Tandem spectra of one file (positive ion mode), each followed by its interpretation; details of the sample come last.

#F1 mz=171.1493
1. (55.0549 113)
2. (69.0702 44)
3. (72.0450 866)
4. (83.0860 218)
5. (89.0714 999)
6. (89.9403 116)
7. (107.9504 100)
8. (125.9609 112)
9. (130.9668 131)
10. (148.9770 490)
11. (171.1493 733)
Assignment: Likely formula C9H18N2O ([M+H]+, ion C9H19N2O+). Eluted at 7.5 min.
Peak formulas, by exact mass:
55.0549 C4H7+ (C5H12N2O lost)
69.0702 C5H9+ (C4H10N2O lost)
72.0450 C3H6NO+ (C6H13N lost)
83.0860 C6H11+ (C3H8N2O lost)
89.0714 C3H9N2O+ (C6H10 lost)
171.1493 C9H19N2O+ precursor
Candidates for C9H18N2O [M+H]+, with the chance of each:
3-Cyclohexyl-1,1-dimethylurea, CN(C)C(=O)NC1CCCCC1 0.49
something else 0.51

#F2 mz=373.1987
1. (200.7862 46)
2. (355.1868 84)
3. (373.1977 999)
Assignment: The ion is C20H30NaO5+. This ion alone may not settle the call. Eluted at 7.5 min.

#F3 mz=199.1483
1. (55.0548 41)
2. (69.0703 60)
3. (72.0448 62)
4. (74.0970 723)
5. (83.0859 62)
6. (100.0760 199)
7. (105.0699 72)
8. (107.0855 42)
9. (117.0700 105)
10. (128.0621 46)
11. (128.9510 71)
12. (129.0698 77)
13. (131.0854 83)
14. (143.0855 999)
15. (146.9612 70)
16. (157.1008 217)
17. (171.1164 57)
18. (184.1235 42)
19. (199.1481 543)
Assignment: Tentative composition C15H19+. Eluted at 7.5 min.
Peak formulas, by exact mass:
55.0548 C4H7+ (C11H12 lost)
69.0703 C5H9+ (C10H10 lost)
83.0859 C6H11+ (C9H8 lost)
105.0699 C8H9+ (C7H10 lost)
107.0855 C8H11+ (C7H8 lost)
117.0700 C9H9+ (C6H10 lost)
129.0698 C10H9+ (C5H10 lost)
131.0854 C10H11+ (C5H8 lost)
143.0855 C11H11+ (C4H8 lost)
157.1008 C12H13+ (C3H6 lost)
171.1164 C13H15+ (C2H4 lost)
199.1481 C15H19+ precursor

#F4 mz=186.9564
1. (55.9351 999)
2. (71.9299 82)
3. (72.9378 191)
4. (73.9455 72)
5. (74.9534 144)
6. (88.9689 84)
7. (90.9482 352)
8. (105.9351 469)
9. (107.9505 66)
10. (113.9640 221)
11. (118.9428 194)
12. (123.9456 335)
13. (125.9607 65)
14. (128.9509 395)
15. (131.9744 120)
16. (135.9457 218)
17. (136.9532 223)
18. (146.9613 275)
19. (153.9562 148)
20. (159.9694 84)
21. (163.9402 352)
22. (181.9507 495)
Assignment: Reads as inorganic or metal-containing ion. Eluted at 5.7 min.

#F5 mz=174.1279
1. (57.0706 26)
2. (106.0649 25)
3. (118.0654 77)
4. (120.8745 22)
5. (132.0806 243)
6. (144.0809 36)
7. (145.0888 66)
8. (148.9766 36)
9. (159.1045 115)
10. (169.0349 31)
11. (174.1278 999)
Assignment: Likely 2,2,4-Trimethyl-1,2-dihydroquinoline, CC1=CC(C)(C)Nc2ccccc21 or a close isomer (C12H15N, [M+H]+). Likely class: Quinolines and derivatives. Eluted at 5.8 min.
Peak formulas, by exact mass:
57.0706 C4H9+ (C8H7N lost)
106.0649 C7H8N+ (C5H8 lost)
118.0654 C8H8N+ (C4H8 lost)
132.0806 C9H10N+ (C3H6 lost)
144.0809 C10H10N+ (C2H6 lost)
145.0888 C10H11N+•
159.1045 C11H13N+•
174.1278 C12H16N+ precursor
Candidates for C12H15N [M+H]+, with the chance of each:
2,2,4-Trimethyl-1,2-dihydroquinoline, CC1=CC(C)(C)Nc2ccccc21 0.46
something else 0.54

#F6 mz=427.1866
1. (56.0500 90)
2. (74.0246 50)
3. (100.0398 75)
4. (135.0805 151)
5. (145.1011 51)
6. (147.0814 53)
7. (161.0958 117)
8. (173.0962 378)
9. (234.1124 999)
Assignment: Tentatively CC(C)(c1ccc(OCC2CNC(=O)O2)cc1)c1ccc(OCC2CNC(=O)O2)cc1 (C23H26N2O6, [M+H]+). Eluted at 7.5 min.
Peak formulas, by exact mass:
56.0500 C3H6N+
74.0246 C2H4NO2+
100.0398 C4H6NO2+
135.0805 C9H11O+
145.1011 C11H13+
147.0814 C10H11O+
161.0958 C11H13O+
173.0962 C12H13O+
234.1124 C13H16NO3+ (C10H11NO3 lost)
Candidates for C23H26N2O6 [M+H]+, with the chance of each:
CC(C)(c1ccc(OCC2CNC(=O)O2)cc1)c1ccc(OCC2CNC(=O)O2)cc1 0.55
something else 0.45

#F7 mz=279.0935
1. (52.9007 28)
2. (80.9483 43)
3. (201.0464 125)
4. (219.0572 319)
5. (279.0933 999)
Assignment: Tentative composition C18H16OP+. Eluted at 7.8 min.

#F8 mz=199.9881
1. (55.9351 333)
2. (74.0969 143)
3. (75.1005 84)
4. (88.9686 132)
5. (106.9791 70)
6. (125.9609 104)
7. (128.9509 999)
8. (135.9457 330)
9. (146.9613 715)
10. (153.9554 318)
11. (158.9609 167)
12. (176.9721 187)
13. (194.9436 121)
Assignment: Reads as inorganic or metal-containing ion. Eluted at 6.9 min.

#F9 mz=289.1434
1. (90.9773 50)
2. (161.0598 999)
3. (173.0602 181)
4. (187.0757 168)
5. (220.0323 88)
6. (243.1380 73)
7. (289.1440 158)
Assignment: Tentatively CC1(C(=O)O)CCCC2(C)c3ccc(O)cc3C(=O)CC12 (C17H20O4, [M+H]+). Likely class: Prenol lipids. Eluted at 7.0 min.
Peak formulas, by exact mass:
161.0598 C10H9O2+ (C7H12O2 lost)
173.0602 C11H9O2+ (C6H12O2 lost)
187.0757 C12H11O2+ (C5H10O2 lost)
243.1380 C16H19O2+ (CH2O2 lost)
289.1440 C17H21O4+ precursor
Candidates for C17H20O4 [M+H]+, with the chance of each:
CC1(C(=O)O)CCCC2(C)c3ccc(O)cc3C(=O)CC12 0.65
CC1(C(=O)O)CCCC2(C)c3cc(O)ccc3C(=O)CC12 (in silico) 0.03
something else 0.32

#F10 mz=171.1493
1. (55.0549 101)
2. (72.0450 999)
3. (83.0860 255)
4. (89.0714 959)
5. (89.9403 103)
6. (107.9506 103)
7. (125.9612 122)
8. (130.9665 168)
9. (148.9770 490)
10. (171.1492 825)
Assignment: Likely formula C9H18N2O ([M+H]+, ion C9H19N2O+). Eluted at 6.8 min.
Peak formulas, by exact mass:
55.0549 C4H7+ (C5H12N2O lost)
72.0450 C3H6NO+ (C6H13N lost)
83.0860 C6H11+ (C3H8N2O lost)
89.0714 C3H9N2O+ (C6H10 lost)
171.1492 C9H19N2O+ precursor
Candidates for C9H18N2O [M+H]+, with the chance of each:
3-Cyclohexyl-1,1-dimethylurea, CN(C)C(=O)NC1CCCCC1 0.49
something else 0.51

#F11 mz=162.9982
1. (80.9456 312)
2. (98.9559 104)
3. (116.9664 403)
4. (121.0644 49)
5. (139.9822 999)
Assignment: Reads as inorganic or metal-containing ion. Eluted at 7.3 min.

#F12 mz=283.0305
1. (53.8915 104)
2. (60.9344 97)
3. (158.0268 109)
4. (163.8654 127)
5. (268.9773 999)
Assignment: Reads as inorganic or metal-containing ion. Eluted at 5.4 min.

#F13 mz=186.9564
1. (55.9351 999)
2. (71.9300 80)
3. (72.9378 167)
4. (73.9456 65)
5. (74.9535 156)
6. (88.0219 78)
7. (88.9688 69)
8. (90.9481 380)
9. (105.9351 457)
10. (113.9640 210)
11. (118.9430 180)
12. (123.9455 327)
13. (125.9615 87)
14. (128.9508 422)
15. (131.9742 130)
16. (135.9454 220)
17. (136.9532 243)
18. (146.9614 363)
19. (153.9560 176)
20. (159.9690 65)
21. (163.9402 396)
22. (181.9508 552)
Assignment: Reads as inorganic or metal-containing ion. Eluted at 6.0 min.

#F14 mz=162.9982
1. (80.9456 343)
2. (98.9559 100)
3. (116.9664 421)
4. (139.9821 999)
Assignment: Reads as inorganic or metal-containing ion. Eluted at 6.1 min.

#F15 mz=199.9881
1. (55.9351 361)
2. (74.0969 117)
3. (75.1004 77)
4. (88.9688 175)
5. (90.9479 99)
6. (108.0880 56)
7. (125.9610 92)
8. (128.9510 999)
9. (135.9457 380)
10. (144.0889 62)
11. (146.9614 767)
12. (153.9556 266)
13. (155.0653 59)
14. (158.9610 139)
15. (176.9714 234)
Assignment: Reads as inorganic or metal-containing ion. Eluted at 7.6 min.

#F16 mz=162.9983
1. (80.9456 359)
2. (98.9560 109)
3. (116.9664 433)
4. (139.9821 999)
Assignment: Reads as inorganic or metal-containing ion. Eluted at 5.6 min.

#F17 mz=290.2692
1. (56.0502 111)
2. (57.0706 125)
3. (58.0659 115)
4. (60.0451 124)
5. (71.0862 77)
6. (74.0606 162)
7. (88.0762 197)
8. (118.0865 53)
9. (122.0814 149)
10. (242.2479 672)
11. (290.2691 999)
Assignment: Likely formula C16H35NO3 ([M+H]+, ion C16H36NO3+). Likely class: Organonitrogen compounds. Eluted at 7.1 min.
Peak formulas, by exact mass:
56.0502 C3H6N+
57.0706 C4H9+
58.0659 C3H8N+
60.0451 C2H6NO+
71.0862 C5H11+
74.0606 C3H8NO+
88.0762 C4H10NO+
118.0865 C5H12NO2+ (C11H24O lost)
122.0814 C4H12NO3+ (C12H24 lost)
242.2479 C15H32NO+ (CH4O2 lost)
290.2691 C16H36NO3+ precursor
Candidates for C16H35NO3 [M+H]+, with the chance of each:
N,N-bis(2-hydroxyethyl)dodecan-1-amine oxide, CCCCCCCCCCCC[N+]([O-])(CCO)CCO 0.49
something else 0.51

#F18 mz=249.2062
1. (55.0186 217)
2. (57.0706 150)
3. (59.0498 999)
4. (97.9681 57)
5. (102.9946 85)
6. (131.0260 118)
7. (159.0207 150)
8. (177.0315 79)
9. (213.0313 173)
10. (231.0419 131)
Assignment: Likely formula C13H28O4 ([M+H]+, ion C13H29O4+). Likely class: Organooxygen compounds. This scan alone may not settle the call. Eluted at 7.1 min.
Peak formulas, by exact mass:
55.0186 C3H3O+ (C10H26O3 lost)
57.0706 C4H9+ (C9H20O4 lost)
59.0498 C3H7O+ (C10H22O3 lost)

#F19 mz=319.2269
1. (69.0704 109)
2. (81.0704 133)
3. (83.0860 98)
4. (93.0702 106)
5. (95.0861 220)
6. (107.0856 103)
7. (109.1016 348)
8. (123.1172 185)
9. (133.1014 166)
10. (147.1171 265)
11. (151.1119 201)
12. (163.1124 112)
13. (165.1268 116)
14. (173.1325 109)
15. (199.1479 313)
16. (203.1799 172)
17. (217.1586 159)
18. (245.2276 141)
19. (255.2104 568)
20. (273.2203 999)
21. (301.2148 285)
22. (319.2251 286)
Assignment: Likely formula C20H30O3 ([M+H]+, ion C20H31O3+). Likely class: Prenol lipids. Eluted at 7.1 min.
Peak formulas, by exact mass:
69.0704 C5H9+
81.0704 C6H9+
83.0860 C6H11+
93.0702 C7H9+
95.0861 C7H11+
107.0856 C8H11+
109.1016 C8H13+
123.1172 C9H15+ (C11H16O3 lost)
133.1014 C10H13+ (C10H18O3 lost)
147.1171 C11H15+ (C9H16O3 lost)
151.1119 C10H15O+ (C10H16O2 lost)
163.1124 C11H15O+ (C9H16O2 lost)
165.1268 C11H17O+ (C9H14O2 lost)
173.1325 C13H17+ (C7H14O3 lost)
199.1479 C15H19+ (C5H12O3 lost)
203.1799 C15H23+ (C5H8O3 lost)
217.1586 C15H21O+ (C5H10O2 lost)
245.2276 C18H29+ (C2H2O3 lost)
255.2104 C19H27+ (CH2O2 + H2O lost)
319.2251 C20H31O3+ precursor
Candidates, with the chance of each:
Isosteviol, CC12CCC3C(CCC4C(C)(C(=O)O)CCCC34C)(CC1=O)C2 as [M+H]+ 0.12
Steviol, C=C1CC23CCC4C(C)(C(=O)O)CCCC4(C)C2CCC1(O)C3 as [M+H]+ 0.09
C=C1CCC2C(C)(C(=O)O)CCCC2(C)C1CCC(=CCO)CO as [M+H-H2O]+ 0.07
CC(C)C1=CC2(O)CCC3C(C)(C)CCCC34C(=O)OC24CC1 as [M+H]+ 0.05
something else 0.67

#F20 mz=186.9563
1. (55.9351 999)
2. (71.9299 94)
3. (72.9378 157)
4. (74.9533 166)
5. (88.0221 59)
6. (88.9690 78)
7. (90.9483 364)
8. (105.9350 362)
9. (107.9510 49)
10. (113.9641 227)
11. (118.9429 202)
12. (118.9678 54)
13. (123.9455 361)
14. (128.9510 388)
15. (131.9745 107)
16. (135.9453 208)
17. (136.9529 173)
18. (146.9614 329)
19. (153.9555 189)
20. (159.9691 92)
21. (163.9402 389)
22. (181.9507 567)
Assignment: Reads as inorganic or metal-containing ion. Eluted at 7.5 min.

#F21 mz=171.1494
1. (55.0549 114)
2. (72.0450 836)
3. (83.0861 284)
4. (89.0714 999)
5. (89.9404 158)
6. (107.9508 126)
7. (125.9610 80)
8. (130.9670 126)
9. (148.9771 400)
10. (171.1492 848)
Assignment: Likely formula C9H18N2O ([M+H]+, ion C9H19N2O+). Eluted at 6.2 min.
Peak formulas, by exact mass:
55.0549 C4H7+ (C5H12N2O lost)
72.0450 C3H6NO+ (C6H13N lost)
83.0861 C6H11+ (C3H8N2O lost)
89.0714 C3H9N2O+ (C6H10 lost)
171.1492 C9H19N2O+ precursor
Candidates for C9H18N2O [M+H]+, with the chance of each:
3-Cyclohexyl-1,1-dimethylurea, CN(C)C(=O)NC1CCCCC1 0.49
something else 0.51

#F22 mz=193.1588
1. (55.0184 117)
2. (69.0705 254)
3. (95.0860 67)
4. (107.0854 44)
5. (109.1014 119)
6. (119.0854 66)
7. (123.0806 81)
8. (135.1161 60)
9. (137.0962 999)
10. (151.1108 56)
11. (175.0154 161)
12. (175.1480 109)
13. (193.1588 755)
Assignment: Tentatively Ionone, CC(=O)C=CC1C(C)=CCCC1(C)C (C13H20O, [M+H]+). Eluted at 6.0 min.
Peak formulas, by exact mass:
55.0184 C3H3O+ (C10H18 lost)
69.0705 C5H9+ (C8H12O lost)
95.0860 C7H11+ (C6H10O lost)
107.0854 C8H11+ (C5H10O lost)
109.1014 C8H13+ (C5H8O lost)
119.0854 C9H11+ (C4H10O lost)
123.0806 C8H11O+ (C5H10 lost)
135.1161 C10H15+ (C3H6O lost)
137.0962 C9H13O+ (C4H8 lost)
175.1480 C13H19+ (H2O lost)
193.1588 C13H21O+ precursor
Candidates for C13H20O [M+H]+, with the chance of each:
Ionone, CC(=O)C=CC1C(C)=CCCC1(C)C 0.53
Cycloionone, CC1=CC=C2C(C)(C)CCCC2(C)O1 0.06
something else 0.41

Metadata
Instrument: Q Exactive HF
Run type: blank
Title: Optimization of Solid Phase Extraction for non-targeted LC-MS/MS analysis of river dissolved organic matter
